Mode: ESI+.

{"spectrum_id": 1, "selected_ion_mz": 489.3203, "peak_mz": [487.3415, 487.3049, 217.1570, 203.1790, 203.1059, 189.0914, 177.1624, 177.1269, 175.1467, 175.1137, 173.1304, 163.1467, 161.1310, 159.1181, 147.1154, 135.1161, 133.1017, 123.1162, 121.1014, 109.1011, 107.0856, 95.0854], "I": [33, 31, 30, 32, 70, 60, 37, 25, 43, 37, 32, 29, 28, 29, 47, 38, 32, 28, 37, 100, 47, 35], "ion": ["", "", "", "C15H23+", "C13H15O2+", "C12H13O2+", "", "C12H17O+", "", "", "", "", "", "", "", "", "", "C9H15+", "", "C8H13+", "C8H11+", "C7H11+"]}
Annotation: Ion C29H45O6+, likely [M+H]+ of C29H44O6; structure open. It comes off at 5.2 min.
Ranked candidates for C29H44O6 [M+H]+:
- 0.10 CC1(C)CCC2(C(=O)O)CCC3=C(CCC4C3(C)CCC3C4(C)CC(O)C(O)C3(C)C(=O)O)C2C1
- 0.06 antcin K, C=C(CCC(C)C1CCC2C3=C(C(=O)CC21C)C1(C)CCC(O)C(C)(O)C1CC3O)C(C)C(=O)O
- 0.84 none of these

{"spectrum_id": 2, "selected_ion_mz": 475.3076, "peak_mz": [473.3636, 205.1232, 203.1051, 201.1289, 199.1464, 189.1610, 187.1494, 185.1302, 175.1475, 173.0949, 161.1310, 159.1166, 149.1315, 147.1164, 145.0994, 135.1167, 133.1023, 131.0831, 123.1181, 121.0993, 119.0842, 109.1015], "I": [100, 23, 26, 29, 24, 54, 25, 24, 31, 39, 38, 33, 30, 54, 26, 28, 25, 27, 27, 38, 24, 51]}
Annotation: Best ion formula, uncertain: C28H43O6+. This scan alone may not settle the call. It comes off at 5.2 min.

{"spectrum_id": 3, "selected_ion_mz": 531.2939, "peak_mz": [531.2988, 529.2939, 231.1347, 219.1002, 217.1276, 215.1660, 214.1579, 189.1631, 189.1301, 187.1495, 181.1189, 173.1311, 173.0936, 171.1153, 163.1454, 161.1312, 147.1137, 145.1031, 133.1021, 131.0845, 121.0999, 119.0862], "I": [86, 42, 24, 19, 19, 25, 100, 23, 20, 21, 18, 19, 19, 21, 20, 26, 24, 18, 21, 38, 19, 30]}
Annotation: Low-mass fragments fit 119.0862 C9H11+. It comes off at 5.2 min.

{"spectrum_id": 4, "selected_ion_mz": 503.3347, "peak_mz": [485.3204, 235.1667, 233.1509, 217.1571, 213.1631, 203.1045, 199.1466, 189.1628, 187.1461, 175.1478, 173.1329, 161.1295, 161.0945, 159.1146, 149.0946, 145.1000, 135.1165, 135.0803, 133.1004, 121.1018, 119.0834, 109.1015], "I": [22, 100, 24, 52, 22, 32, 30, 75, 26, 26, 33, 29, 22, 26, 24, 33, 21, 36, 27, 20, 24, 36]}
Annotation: Composition C30H47O6+; not identified further. This scan alone may not settle the call. It comes off at 5.4 min.

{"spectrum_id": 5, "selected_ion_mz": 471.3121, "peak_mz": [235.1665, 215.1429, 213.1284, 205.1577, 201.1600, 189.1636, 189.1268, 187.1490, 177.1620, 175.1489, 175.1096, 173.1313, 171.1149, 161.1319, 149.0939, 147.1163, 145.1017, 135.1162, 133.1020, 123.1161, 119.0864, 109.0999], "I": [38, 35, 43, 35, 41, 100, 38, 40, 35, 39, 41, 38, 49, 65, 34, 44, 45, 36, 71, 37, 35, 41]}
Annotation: Best ion formula, uncertain: C29H43O5+. This scan alone may not settle the call. It comes off at 5.4 min.

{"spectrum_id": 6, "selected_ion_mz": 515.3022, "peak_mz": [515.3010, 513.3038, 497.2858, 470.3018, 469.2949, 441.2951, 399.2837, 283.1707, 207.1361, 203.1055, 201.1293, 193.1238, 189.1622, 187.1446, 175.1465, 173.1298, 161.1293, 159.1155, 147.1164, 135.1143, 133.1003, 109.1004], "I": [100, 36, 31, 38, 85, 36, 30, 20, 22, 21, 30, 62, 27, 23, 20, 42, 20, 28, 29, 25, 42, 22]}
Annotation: Composition C30H43O7+; not identified further. This scan alone may not settle the call. It comes off at 5.4 min.

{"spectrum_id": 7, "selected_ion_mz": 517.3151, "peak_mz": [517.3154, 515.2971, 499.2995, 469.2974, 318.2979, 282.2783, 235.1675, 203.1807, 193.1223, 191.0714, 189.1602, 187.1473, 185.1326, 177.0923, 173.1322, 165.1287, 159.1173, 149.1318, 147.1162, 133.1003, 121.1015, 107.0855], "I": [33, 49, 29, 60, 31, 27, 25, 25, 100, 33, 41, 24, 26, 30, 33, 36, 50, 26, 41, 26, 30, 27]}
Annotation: Best ion formula, uncertain: C30H45O7+. It comes off at 5.5 min.

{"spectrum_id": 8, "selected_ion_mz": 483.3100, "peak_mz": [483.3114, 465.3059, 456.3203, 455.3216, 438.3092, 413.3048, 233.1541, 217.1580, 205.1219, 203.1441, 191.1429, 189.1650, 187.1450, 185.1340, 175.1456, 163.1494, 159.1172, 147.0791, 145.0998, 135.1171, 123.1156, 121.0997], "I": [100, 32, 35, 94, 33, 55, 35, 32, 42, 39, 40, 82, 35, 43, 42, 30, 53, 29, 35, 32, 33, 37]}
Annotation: Best ion formula, uncertain: C30H43O5+. This ion alone may not settle the call. It comes off at 5.5 min.

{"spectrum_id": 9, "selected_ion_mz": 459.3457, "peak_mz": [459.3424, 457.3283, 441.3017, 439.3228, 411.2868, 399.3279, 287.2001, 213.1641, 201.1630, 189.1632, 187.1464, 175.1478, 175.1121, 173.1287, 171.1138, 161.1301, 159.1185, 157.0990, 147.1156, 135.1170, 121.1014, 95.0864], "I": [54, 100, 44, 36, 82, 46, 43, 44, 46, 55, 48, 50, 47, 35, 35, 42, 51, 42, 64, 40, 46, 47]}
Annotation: No annotation. It comes off at 5.6 min.

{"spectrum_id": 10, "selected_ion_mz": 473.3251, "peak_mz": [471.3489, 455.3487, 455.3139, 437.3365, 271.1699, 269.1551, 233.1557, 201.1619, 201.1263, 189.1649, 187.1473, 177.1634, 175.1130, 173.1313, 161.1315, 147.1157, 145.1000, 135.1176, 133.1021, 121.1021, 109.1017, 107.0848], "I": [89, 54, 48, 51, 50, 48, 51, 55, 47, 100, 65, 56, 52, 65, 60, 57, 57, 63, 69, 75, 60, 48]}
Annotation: Best ion formula, uncertain: C29H45O5+. It comes off at 5.7 min.

{"spectrum_id": 11, "selected_ion_mz": 503.3347, "peak_mz": [503.3358, 501.2902, 486.3334, 485.3276, 483.3070, 443.3123, 439.3160, 219.1376, 189.1615, 187.1463, 175.1466, 175.1121, 173.1333, 161.0951, 159.1153, 149.1307, 149.0957, 147.1168, 135.1153, 121.0998, 109.0995, 107.0864], "I": [31, 27, 28, 100, 19, 18, 34, 19, 23, 18, 18, 18, 27, 18, 26, 24, 21, 19, 21, 20, 23, 34], "ion": ["C30H47O6+ precursor", "", "", "C30H45O5+ (loss of H2O)", "", "", "", "C14H19O2+", "", "", "", "C12H15O+", "C13H17+", "C11H13O+", "", "", "C10H13O+", "", "", "", "", ""]}
Annotation: Best ion formula, uncertain: C30H47O6+. It comes off at 5.7 min.

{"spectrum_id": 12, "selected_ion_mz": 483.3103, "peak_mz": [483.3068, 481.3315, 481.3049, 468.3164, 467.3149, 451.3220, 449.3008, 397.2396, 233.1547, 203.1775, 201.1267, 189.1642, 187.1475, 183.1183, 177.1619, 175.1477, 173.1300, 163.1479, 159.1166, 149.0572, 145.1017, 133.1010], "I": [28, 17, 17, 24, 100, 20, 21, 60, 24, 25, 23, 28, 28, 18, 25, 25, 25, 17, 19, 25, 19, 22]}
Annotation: Composition C30H43O5+; not identified further. This ion alone may not settle the call. It comes off at 5.7 min.

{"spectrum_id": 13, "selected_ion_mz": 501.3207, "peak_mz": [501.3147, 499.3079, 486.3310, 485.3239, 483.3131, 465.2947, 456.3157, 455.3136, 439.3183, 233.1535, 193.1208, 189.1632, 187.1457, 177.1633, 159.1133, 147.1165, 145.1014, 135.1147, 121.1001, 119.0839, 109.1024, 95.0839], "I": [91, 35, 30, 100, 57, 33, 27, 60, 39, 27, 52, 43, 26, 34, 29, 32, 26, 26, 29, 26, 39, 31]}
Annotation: No confident match or formula. It comes off at 5.7 min.

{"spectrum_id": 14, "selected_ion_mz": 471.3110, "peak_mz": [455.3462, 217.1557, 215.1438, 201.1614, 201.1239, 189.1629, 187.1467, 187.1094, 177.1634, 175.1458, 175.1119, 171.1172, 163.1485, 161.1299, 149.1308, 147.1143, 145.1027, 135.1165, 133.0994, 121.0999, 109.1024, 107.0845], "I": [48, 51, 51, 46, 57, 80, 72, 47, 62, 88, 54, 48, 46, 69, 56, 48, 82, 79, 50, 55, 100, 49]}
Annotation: Best ion formula, uncertain: C29H43O5+. It comes off at 5.8 min.

{"spectrum_id": 15, "selected_ion_mz": 457.2954, "peak_mz": [457.2945, 412.2943, 411.2868, 303.1947, 255.1360, 227.1400, 199.1456, 197.1339, 189.1636, 187.1489, 185.1304, 175.1093, 173.1315, 171.1157, 159.1163, 149.1315, 147.1153, 135.1175, 119.0876, 109.1016, 107.0846, 95.0856], "I": [95, 27, 100, 35, 12, 12, 13, 15, 16, 17, 11, 13, 20, 13, 21, 15, 17, 14, 16, 22, 14, 11], "ion": ["C28H41O5+ precursor", "", "C27H39O3+ (loss of CH2O2)", "C19H27O3+", "", "", "", "", "C14H21+", "C14H19+", "", "", "C13H17+", "", "C12H15+", "C11H17+", "", "", "", "C8H13+", "C8H11+", "C7H11+"]}
Annotation: Best ion formula, uncertain: C28H41O5+. This scan alone may not settle the call. It comes off at 5.8 min.

{"spectrum_id": 16, "selected_ion_mz": 471.3122, "peak_mz": [455.3521, 437.3396, 233.1493, 203.1798, 201.1633, 193.1583, 189.1635, 187.1484, 177.1620, 175.1473, 173.1334, 163.1485, 161.1327, 159.1182, 149.1351, 147.1156, 135.1181, 123.1163, 121.1013, 119.0856, 109.1011, 107.0854], "I": [57, 52, 43, 50, 59, 96, 82, 65, 36, 59, 41, 43, 100, 36, 40, 55, 41, 43, 42, 41, 47, 61], "ion": ["", "", "", "C15H23+", "C15H21+", "C13H21O+", "C14H21+", "C14H19+", "", "C13H19+", "", "C12H19+", "C12H17+", "", "", "", "", "C9H15+", "", "C9H11+", "C8H13+", "C8H11+"]}
Annotation: Best ion formula, uncertain: C29H43O5+. This scan alone may not settle the call. It comes off at 5.9 min.

{"spectrum_id": 17, "selected_ion_mz": 473.3267, "peak_mz": [471.3457, 233.1511, 209.1347, 203.1795, 201.1629, 189.1645, 187.1483, 175.1467, 173.1332, 161.1328, 161.0976, 159.1174, 149.1350, 149.0958, 147.1182, 135.1158, 133.1031, 121.1012, 119.0857, 109.1020, 107.0866, 95.0860], "I": [100, 29, 27, 62, 35, 65, 37, 29, 34, 44, 30, 49, 33, 42, 54, 36, 43, 59, 29, 44, 50, 39], "ion": ["", "", "", "C15H23+", "C15H21+", "C14H21+", "C14H19+", "", "C13H17+", "C12H17+", "", "C12H15+", "", "C10H13O+", "", "", "", "", "C9H11+", "C8H13+", "", "C7H11+"]}
Annotation: Ion C29H45O5+, likely [M+H]+ of C29H44O5; structure open. It comes off at 5.9 min.

{"spectrum_id": 18, "selected_ion_mz": 503.3350, "peak_mz": [503.3381, 486.3242, 485.3277, 483.3091, 467.3157, 440.3235, 439.3180, 205.1938, 203.1775, 203.1453, 189.1644, 175.1507, 173.1318, 163.1491, 161.1333, 161.0965, 149.1320, 137.1318, 123.1162, 123.0804, 121.1018, 109.1014], "I": [21, 41, 100, 25, 18, 17, 27, 22, 22, 18, 32, 21, 18, 22, 23, 18, 23, 17, 18, 17, 22, 21], "ion": ["C30H47O6+ precursor", "", "C30H45O5+ (loss of H2O)", "", "C30H43O4+ (loss of 2 H2O)", "", "C29H43O3+ (loss of CH2O2 + H2O)", "", "", "", "C14H21+", "", "C13H17+", "", "C12H17+", "C11H13O+", "C11H17+", "C10H17+", "C9H15+", "C8H11O+", "", "C8H13+"]}
Annotation: Best ion formula, uncertain: C30H47O6+. It comes off at 5.9 min.

{"spectrum_id": 19, "selected_ion_mz": 280.1905, "peak_mz": [280.1893, 271.1717, 225.1298, 224.1287, 222.1139, 219.0542, 197.1334, 195.0881, 194.0812, 172.1077, 157.0979, 150.0945, 143.0837, 137.0945, 123.1157, 117.0703, 109.1027, 109.0612, 107.0846, 105.0689, 96.0825, 95.0856], "I": [39, 4, 12, 100, 4, 13, 5, 14, 5, 4, 6, 5, 9, 4, 5, 4, 6, 6, 5, 8, 5, 17], "ion": ["C16H26NO3+ precursor", "", "", "C12H18NO3+ (loss of C4H8)", "", "", "", "C10H13NO3+•", "C10H12NO3+ (loss of C6H14)", "", "", "", "", "", "", "C9H9+", "", "", "C8H11+", "C8H9+", "", "C7H11+"]}
Annotation: Composition C16H26NO3+; not identified further. It comes off at 6.0 min.

{"spectrum_id": 20, "selected_ion_mz": 459.3106, "peak_mz": [459.3072, 457.3647, 393.2795, 345.1691, 285.1835, 281.1517, 267.1382, 254.1264, 253.1212, 239.1061, 189.1627, 183.1165, 175.1475, 173.0953, 163.1487, 159.1158, 147.1180, 145.1013, 135.1171, 133.0997, 121.1006, 109.1002], "I": [36, 100, 50, 32, 32, 42, 34, 32, 83, 42, 33, 39, 46, 31, 31, 34, 34, 31, 36, 31, 33, 29], "ion": ["C28H43O5+ precursor", "", "C27H37O2+ (loss of CH6O3)", "C20H25O5+", "C19H25O2+", "", "", "", "", "C16H15O2+", "C14H21+", "C14H15+", "C13H19+", "C12H13O+", "C12H19+", "C12H15+", "", "", "", "", "", "C8H13+"]}
Annotation: Best ion formula, uncertain: C28H43O5+. It comes off at 6.0 min.
Ranked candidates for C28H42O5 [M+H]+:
- 0.08 CC(=O)OCC12CCCC(C)(C)C1CCC1(C)C2CC(O)C2(C)C(C=O)C(C(C)=O)=CCC12
- 0.05 CC(=O)OC1CC2C(C)(CCC3C(C)(C)CCCC32CO)C2CC=C(C(C)=O)C(C=O)C12C
- 0.87 none of these

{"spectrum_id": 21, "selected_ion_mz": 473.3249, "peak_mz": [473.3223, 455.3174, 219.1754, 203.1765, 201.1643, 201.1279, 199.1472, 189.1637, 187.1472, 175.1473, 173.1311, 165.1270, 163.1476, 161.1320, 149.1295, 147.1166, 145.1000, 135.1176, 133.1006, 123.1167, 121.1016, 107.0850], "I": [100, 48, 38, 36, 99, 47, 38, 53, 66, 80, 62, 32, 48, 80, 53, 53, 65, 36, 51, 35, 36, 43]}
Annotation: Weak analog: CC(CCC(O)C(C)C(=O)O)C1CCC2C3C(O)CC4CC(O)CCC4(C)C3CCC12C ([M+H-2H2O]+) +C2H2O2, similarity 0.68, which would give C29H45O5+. Low-mass fragments fit 163.1476 C12H19+, 161.1320 C12H17+, 123.1167 C9H15+, 107.0850 C8H11+. It comes off at 6.1 min.

{"spectrum_id": 22, "selected_ion_mz": 354.2636, "peak_mz": [313.2535, 312.2509, 294.2414, 224.1265, 206.1154, 201.1321, 200.1278, 196.1322, 183.1192, 182.1165, 178.1205, 166.0953, 165.0912, 164.1089, 154.1229, 137.0942, 136.1127, 119.0852, 109.1014, 95.0848], "I": [6, 19, 11, 10, 4, 9, 92, 4, 16, 100, 6, 4, 15, 13, 17, 10, 16, 8, 11, 4], "ion": ["", "", "C18H32NO2+ (loss of C2H4O2)", "", "", "", "C10H18NO3+", "C11H18NO2+", "", "C10H16NO2+", "", "", "C10H13O2+", "", "C9H16NO+", "", "C9H14N+", "C9H11+", "C8H13+", "C7H11+"]}
Annotation: Ion C20H36NO4+, likely [M+H]+ of C20H35NO4; structure open. It comes off at 6.1 min.

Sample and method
Organism: Atta texana
Instrument: maXis
Run details: method: C18 reversed phase LC, maXis Q-TOF, ESI positive; extract: dichloromethane-methanol (2:1); setting: fungus garden layer C; material: fungus garden
Project: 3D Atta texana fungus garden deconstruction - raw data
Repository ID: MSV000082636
